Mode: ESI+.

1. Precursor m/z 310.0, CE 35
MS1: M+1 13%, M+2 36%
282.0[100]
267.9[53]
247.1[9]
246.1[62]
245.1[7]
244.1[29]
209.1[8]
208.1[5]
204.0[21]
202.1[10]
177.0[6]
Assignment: Reads as inorganic or metal-containing ion. A better scan would help confirm this. Confidence 0.78. Eluted at 3400 s.

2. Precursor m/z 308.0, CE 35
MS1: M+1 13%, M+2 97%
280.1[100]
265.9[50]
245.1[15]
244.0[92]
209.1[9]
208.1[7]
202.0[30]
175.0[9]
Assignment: Reads as inorganic or metal-containing ion. A better scan would help confirm this. Confidence 0.78. Eluted at 3401 s.

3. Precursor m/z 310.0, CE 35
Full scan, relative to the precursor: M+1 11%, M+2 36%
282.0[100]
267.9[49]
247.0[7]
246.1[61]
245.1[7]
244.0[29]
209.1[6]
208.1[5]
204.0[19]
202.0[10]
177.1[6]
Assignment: Reads as inorganic or metal-containing ion. A better scan would help confirm this. Confidence 0.78. Eluted at 3402 s.

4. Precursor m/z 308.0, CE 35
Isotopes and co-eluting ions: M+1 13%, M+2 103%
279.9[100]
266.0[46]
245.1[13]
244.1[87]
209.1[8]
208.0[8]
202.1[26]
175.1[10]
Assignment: Reads as inorganic or metal-containing ion. A better scan would help confirm this. Confidence 0.78. Eluted at 3403 s.

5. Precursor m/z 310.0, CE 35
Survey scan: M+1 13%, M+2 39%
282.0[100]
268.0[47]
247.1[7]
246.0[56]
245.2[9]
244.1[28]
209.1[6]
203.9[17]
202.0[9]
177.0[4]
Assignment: Reads as inorganic or metal-containing ion. A better scan would help confirm this. Confidence 0.78. Eluted at 3403 s.

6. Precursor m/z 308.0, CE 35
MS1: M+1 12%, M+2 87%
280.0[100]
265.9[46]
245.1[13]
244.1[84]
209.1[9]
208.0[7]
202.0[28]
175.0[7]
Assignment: Reads as inorganic or metal-containing ion. A better scan would help confirm this. Confidence 0.78. Eluted at 3404 s.

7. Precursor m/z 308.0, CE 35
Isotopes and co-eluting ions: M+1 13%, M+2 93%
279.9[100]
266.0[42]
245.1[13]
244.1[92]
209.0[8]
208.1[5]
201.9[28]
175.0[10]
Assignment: Reads as inorganic or metal-containing ion. A better scan would help confirm this. Confidence 0.78. Eluted at 3406 s.

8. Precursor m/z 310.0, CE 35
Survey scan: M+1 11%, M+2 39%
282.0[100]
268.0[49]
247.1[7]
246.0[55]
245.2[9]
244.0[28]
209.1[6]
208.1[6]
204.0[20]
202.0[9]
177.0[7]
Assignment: Reads as inorganic or metal-containing ion. A better scan would help confirm this. Confidence 0.78. Eluted at 3406 s.

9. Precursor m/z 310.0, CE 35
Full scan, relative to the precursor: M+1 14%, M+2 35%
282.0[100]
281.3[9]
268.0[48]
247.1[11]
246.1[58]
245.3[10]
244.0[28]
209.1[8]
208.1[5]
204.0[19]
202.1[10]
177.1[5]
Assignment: Reads as inorganic or metal-containing ion. A better scan would help confirm this. Confidence 0.78. Eluted at 3407 s.

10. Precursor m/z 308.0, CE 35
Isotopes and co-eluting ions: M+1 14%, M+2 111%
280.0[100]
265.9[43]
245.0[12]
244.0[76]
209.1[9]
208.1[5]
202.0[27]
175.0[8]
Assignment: Reads as inorganic or metal-containing ion. Confidence 0.80. Eluted at 3408 s.

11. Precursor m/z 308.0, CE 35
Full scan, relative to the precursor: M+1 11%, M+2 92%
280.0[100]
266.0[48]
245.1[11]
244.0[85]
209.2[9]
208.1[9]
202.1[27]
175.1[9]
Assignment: Reads as inorganic or metal-containing ion. A better scan would help confirm this. Confidence 0.78. Eluted at 3409 s.

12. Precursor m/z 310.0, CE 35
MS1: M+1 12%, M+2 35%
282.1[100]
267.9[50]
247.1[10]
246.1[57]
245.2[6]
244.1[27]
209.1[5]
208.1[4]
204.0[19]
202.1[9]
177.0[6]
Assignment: Reads as inorganic or metal-containing ion. A better scan would help confirm this. Confidence 0.78. Eluted at 3409 s.

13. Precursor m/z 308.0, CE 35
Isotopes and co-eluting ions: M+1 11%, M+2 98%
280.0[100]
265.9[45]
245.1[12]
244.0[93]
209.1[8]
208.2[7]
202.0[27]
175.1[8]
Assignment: Reads as inorganic or metal-containing ion. A better scan would help confirm this. Confidence 0.78. Eluted at 3410 s.

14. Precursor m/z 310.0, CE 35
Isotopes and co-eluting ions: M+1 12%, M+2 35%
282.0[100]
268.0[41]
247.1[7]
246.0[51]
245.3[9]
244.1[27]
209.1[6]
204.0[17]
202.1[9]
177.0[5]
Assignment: Reads as inorganic or metal-containing ion. A better scan would help confirm this. Confidence 0.78. Eluted at 3410 s.

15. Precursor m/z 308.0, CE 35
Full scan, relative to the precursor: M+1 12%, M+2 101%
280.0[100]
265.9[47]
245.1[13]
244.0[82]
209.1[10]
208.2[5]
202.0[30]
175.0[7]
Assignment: Reads as inorganic or metal-containing ion. A better scan would help confirm this. Confidence 0.78. Eluted at 3412 s.

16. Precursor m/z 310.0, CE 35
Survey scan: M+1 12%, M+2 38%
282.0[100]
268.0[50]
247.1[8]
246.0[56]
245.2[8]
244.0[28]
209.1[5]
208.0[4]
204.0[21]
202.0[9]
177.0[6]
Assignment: Reads as inorganic or metal-containing ion. A better scan would help confirm this. Confidence 0.78. Eluted at 3412 s.

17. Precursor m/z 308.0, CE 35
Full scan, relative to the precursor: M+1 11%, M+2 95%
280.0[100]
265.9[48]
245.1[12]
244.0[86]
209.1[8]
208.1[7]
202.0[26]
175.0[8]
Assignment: Reads as inorganic or metal-containing ion. A better scan would help confirm this. Confidence 0.78. Eluted at 3413 s.

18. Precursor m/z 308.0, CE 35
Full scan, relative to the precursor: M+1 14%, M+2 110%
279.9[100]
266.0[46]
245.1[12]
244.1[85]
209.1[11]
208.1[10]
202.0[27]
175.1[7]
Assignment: Reads as inorganic or metal-containing ion. Confidence 0.80. Eluted at 3415 s.

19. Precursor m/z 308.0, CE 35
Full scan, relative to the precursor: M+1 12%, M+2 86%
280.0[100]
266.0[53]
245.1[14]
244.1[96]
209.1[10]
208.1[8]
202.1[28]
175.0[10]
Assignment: Reads as inorganic or metal-containing ion. A better scan would help confirm this. Confidence 0.78. Eluted at 3416 s.

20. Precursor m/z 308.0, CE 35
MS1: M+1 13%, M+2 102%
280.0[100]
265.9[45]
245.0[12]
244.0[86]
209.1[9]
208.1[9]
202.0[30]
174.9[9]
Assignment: Reads as inorganic or metal-containing ion. A better scan would help confirm this. Confidence 0.78. Eluted at 3418 s.

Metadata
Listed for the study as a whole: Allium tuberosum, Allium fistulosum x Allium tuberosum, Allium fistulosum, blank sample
Instrument: LTQ-FT (Thermo Fisher Scientific)
Sample metadata: cultivar: Kinumidori; tissue: leaf; organism: Allium tuberosum
Title: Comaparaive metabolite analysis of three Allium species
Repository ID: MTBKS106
